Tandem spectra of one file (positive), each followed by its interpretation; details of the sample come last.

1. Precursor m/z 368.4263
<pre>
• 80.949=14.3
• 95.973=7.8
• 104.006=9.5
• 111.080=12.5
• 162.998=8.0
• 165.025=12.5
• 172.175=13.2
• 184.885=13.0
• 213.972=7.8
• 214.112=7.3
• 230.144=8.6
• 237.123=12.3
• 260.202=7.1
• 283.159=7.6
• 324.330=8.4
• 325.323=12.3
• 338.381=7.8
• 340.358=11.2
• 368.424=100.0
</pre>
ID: Best ion formula, uncertain: C25H54N+. A better scan would help confirm this. Some main peaks are unassigned, so the spectrum may be mixed. Retention time: 9.6 min.

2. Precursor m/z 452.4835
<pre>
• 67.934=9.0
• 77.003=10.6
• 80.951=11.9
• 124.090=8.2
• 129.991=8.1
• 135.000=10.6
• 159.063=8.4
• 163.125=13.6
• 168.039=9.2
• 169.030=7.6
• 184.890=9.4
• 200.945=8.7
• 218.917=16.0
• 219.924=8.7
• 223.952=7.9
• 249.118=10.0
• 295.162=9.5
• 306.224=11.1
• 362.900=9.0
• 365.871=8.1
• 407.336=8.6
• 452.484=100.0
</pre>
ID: Best ion formula, uncertain: C30H62NO+. A better scan would help confirm this. Retention time: 10.3 min.

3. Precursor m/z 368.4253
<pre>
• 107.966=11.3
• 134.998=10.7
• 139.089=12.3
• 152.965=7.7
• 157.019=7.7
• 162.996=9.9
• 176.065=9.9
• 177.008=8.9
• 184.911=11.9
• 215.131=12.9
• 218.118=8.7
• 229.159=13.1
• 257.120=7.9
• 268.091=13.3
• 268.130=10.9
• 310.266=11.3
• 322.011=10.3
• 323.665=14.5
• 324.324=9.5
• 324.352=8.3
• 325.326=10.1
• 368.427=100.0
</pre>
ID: Best ion formula, uncertain: C25H54N+. Some main peaks are unassigned, so the spectrum may be mixed. Retention time: 11.2 min.

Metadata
Species: Homo sapiens
Instrument: maXis
This injection: method: C18 reversed-phase, positive ESI, maXis qTOF; material: mouth rinse
Title: Cross Sectional CF Sputum Samples
